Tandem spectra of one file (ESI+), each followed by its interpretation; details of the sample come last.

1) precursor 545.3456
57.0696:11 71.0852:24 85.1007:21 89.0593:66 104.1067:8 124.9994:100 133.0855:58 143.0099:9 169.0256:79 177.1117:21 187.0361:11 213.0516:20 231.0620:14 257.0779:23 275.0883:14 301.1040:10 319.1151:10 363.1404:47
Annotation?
[M+H]+ of C25H53O10P; a weak lead is CCCCCCCCCCCCCOCCOCCOCCOCCOCCOCCOP(=O)(O)O or something close to it. Retention 536 s.
Fragment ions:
- 363.1404 C12H28O10P+
- 319.1151 C10H24O9P+
- 301.1040 C10H22O8P+
- 275.0883 C8H20O8P+
- 257.0779 C8H18O7P+
- 231.0620 C6H16O7P+
- 213.0516 C6H14O6P+
- 187.0361 C4H12O6P+
- 177.1117 C8H17O4+
- 169.0256 C4H10O5P+
- 143.0099 C2H8O5P+
- 133.0855 C6H13O3+
- 124.9994 C2H6O4P+
- 89.0593 C4H9O2+
- 85.1007 C6H13+
- 71.0852 C5H11+
- 57.0696 C4H9+
Ranked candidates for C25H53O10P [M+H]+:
- CCCCCCCCCCCCCOCCOCCOCCOCCOCCOCCOP(=O)(O)O, p=18%
- CC(C)CCCCCCCCCCOCCOCCOCCOCCOCCOCCOP(=O)(O)O, p=8%
- something else, p=74%

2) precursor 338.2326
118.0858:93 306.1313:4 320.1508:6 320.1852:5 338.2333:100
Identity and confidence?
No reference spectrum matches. Tentative formulas, best first: C19H32NO4+, score 0.83. The first would be C19H31NO4 as [M+H]+. Low-mass fragments fit 118.0858 C5H12NO2+. Retention 331 s.

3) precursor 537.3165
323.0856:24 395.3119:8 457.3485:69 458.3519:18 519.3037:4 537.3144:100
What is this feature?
C24H51NaO9P+; most likely C24H51O9P as [M+Na]+. No structure assigned. Retention 631 s.
Fragment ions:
- 537.3144 C24H51NaO9P+ precursor
- 519.3037 C24H49NaO8P+ (loss of H2O)
- 457.3485 C24H50NaO6+ (loss of HPO3)
- 395.3119 C22H44NaO4+
- 323.0856 C10H21NaO8P+
Ranked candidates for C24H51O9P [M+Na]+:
- CCCCCCCCCCCCCCOCCOCCOCCOCCOCCOP(=O)(O)O (in silico), p=19%
- something else, p=81%

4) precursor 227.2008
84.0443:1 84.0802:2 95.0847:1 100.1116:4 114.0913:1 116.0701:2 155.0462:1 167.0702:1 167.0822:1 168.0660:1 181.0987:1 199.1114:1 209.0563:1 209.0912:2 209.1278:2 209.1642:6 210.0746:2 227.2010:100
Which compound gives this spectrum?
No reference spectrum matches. Formula: undetermined. Low-mass fragments fit 95.0847 C7H11+. Retention 49 s.

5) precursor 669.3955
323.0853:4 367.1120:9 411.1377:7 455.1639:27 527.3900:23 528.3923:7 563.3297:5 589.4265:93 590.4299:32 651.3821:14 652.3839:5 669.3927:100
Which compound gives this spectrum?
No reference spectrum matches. Formula: undetermined. Neutral losses: H2O to 651.3821, HPO3 to 589.4265. Retention 641 s.

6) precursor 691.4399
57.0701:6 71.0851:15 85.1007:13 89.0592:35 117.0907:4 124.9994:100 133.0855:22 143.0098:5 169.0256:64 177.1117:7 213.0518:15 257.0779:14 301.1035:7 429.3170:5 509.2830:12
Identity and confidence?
Tentative composition C34H68KO11+. This ion alone may not settle the call. Retention 642 s.
Fragment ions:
- 301.1035 C12H22KO6+
- 257.0779 C10H18KO5+
- 213.0518 C8H14KO4+
- 177.1117 C8H17O4+
- 169.0256 C6H10KO3+
- 143.0098 C4H8KO3+
- 133.0855 C6H13O3+
- 124.9994 C4H6KO2+
- 117.0907 C6H13O2+
- 89.0592 C4H9O2+
- 85.1007 C6H13+
- 71.0851 C5H11+
- 57.0701 C4H9+

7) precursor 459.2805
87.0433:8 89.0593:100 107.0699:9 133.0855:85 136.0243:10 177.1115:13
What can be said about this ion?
[M+H]+ of C20H42O11; probably decaethylene glycol, OCCOCCOCCOCCOCCOCCOCCOCCOCCOCCO or a near isomer. Class: Organooxygen compounds. Retention 49 s.
Fragment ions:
- 177.1115 C8H17O4+
- 133.0855 C6H13O3+
- 107.0699 C4H11O3+
- 89.0593 C4H9O2+
- 87.0433 C4H7O2+
Ranked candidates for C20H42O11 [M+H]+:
- decaethylene glycol, OCCOCCOCCOCCOCCOCCOCCOCCOCCOCCO, p=45%
- something else, p=55%

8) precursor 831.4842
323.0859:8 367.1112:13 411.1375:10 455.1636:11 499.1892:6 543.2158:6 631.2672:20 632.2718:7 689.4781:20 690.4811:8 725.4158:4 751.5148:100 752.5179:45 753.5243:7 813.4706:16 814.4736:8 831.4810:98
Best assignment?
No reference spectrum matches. Formula: undetermined. Neutral losses: H2O to 813.4706, HPO3 to 751.5148. Retention 601 s.

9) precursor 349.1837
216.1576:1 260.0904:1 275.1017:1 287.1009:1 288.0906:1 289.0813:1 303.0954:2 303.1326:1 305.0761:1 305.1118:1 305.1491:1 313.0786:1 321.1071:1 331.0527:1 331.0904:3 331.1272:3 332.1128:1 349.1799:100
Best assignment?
Ion formula C14H30NaO8+; adduct and structure open. This ion alone may not settle the call. Retention 77 s.

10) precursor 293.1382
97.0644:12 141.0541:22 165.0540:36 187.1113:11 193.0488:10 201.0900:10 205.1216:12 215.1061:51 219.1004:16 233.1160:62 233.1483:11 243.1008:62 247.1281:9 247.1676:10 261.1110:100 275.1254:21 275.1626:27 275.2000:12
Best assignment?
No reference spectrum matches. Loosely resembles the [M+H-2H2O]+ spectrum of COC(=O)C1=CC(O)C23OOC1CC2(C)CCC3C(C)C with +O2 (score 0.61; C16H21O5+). Tentative formulas, best first: C16H21O5+, score 0.89. The first would be C16H20O5 as [M+H]+. Assuming C16H21O5+: fragment formulas: 261.1110 C15H17O4+, 243.1008 C15H15O3+, 233.1160 C14H17O3+, 219.1004 C13H15O3+, 215.1061 C14H15O2+, 205.1216 C13H17O2+, 201.0900 C13H13O2+, 193.0488 C10H9O4+, 187.1113 C13H15O+, 165.0540 C9H9O3+, 141.0541 C7H9O3+, 97.0644 C6H9O+. Neutral losses: H2O to 275.1254, CH4O to 261.1110, C2H4O2 to 233.1160. Retention 431 s.

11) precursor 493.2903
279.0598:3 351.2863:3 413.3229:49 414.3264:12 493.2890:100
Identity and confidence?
[M+Na]+ of C22H47O8P; a weak lead is CCCCCCCCCCCCCCOCCOCCOCCOCCOP(=O)(O)O or something close to it. Retention 630 s.
Fragment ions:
- 493.2890 C22H47NaO8P+ precursor
- 413.3229 C22H46NaO5+ (loss of HPO3)
- 351.2863 C20H40NaO3+
- 279.0598 C8H17NaO7P+
Ranked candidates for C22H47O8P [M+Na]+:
- CCCCCCCCCCCCCCOCCOCCOCCOCCOP(=O)(O)O, p=57%
- something else, p=43%

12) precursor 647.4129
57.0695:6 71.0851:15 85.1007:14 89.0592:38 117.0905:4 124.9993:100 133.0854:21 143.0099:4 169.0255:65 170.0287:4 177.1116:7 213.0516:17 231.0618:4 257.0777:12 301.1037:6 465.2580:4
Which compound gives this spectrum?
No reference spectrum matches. Tentative formulas, best first: C35H60NaO9+, score 0.26. Low-mass fragments fit 133.0854 C6H13O3+, 89.0592 C4H9O2+, 85.1007 C6H13+, 71.0851 C5H11+, 57.0695 C4H9+. Commonly read as 133.0854 (polyethylene glycol unit), 89.0592 (polyethylene glycol unit), though other structures fit. Retention 638 s.

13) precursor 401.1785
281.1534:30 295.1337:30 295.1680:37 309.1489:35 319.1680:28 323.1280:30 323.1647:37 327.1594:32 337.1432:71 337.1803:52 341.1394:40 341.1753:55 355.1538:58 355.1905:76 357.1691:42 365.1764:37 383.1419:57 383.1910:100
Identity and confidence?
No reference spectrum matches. Formula: undetermined. Retention 334 s.

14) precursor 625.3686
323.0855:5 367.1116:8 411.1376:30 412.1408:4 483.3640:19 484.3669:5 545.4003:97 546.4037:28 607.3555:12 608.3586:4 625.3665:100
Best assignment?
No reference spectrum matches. Tentative formulas, best first: C34H58O6PS+, score 0.09. Neutral losses: H2O to 607.3555, HPO3 to 545.4003. Retention 639 s.

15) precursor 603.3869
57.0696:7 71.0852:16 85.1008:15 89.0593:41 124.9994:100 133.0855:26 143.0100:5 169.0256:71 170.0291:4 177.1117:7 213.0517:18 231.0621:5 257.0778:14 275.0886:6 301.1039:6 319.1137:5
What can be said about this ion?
C28H60O11P+; most likely C28H59O11P as [M+H]+. No structure assigned. Retention 648 s.
Fragment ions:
- 319.1137 C10H24O9P+
- 301.1039 C10H22O8P+
- 275.0886 C8H20O8P+
- 257.0778 C8H18O7P+
- 231.0621 C6H16O7P+
- 213.0517 C6H14O6P+
- 177.1117 C8H17O4+
- 169.0256 C4H10O5P+
- 143.0100 C2H8O5P+
- 133.0855 C6H13O3+
- 124.9994 C2H6O4P+
- 89.0593 C4H9O2+
- 85.1008 C6H13+
- 71.0852 C5H11+
- 57.0696 C4H9+
Ranked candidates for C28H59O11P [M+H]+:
- CCCCCCCCCCCCCCOCCOCCOCCOCCOCCOCCOCCOP(=O)(O)O (in silico), p=13%
- something else, p=87%

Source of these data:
Source given for the study: environmental samples
MS platform: LTQ Orbitrap Elite
Method: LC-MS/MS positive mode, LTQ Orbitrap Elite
Extract: PPL solid-phase extraction
Latitude and longitude as deposited: 32.63 N, 117.14 W
Setting: surf zone
Material: seawater or river water
Title: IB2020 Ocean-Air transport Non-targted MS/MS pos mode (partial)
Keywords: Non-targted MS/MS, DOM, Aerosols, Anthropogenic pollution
